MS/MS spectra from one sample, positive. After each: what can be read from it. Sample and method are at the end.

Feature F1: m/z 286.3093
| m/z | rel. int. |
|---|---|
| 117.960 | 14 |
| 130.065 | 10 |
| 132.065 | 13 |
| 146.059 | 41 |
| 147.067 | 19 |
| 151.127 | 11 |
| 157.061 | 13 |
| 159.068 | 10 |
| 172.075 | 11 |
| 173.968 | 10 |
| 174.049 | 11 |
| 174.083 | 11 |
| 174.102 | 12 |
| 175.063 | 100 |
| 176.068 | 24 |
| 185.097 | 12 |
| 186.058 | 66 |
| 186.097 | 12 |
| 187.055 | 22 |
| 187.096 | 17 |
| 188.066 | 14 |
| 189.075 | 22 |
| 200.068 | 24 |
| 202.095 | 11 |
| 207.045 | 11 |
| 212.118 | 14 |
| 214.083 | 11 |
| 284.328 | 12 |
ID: No annotation. Elutes at 13.1 min.

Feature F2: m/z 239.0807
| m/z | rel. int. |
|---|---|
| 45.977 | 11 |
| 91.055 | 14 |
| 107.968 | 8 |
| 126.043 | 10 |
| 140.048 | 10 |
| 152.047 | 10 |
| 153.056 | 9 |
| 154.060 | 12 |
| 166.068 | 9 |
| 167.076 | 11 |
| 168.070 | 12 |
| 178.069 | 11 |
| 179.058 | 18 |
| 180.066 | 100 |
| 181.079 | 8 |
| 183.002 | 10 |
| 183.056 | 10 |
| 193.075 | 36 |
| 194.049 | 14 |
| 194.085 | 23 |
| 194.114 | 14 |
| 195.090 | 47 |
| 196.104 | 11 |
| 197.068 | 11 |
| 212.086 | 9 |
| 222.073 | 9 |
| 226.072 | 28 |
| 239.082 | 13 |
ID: Mass differences fit CO2 to 195.090, CH2O2 to 193.075, C2H4O2 to 179.058. Small ions: 91.055 C7H7+. Elutes at 3.3 min.

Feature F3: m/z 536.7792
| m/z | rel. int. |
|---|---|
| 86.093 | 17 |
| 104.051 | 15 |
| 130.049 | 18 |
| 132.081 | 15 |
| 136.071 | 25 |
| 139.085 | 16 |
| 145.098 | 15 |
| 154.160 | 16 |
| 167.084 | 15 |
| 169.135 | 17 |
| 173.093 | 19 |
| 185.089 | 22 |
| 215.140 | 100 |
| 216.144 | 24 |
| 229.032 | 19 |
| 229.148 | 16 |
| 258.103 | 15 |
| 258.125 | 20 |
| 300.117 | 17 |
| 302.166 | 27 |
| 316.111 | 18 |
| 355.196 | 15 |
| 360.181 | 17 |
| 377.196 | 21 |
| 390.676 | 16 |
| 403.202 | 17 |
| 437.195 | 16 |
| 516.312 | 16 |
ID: Small ions: 154.160 C10H20N+, 132.081 C9H10N+. Elutes at 3.6 min.

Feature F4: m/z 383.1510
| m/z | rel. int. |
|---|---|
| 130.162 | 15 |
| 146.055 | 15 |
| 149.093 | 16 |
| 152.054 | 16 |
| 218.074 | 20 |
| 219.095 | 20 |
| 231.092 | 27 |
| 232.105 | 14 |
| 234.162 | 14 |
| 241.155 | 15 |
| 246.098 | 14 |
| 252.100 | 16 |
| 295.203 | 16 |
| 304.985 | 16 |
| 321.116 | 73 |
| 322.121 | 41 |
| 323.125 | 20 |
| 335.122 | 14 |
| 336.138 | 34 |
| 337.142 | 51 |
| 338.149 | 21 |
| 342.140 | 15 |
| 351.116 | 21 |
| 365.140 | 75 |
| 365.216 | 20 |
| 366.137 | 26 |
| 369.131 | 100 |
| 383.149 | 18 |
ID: Mass differences fit H2O to 365.140. Elutes at 4.6 min.

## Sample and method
Species named by the depositors: Homo sapiens
Instrument: maXis
Preparation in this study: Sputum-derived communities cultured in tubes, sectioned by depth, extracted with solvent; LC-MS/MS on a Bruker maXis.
Run details: material: sputum culture section
Title: 3D WinCF Tubes
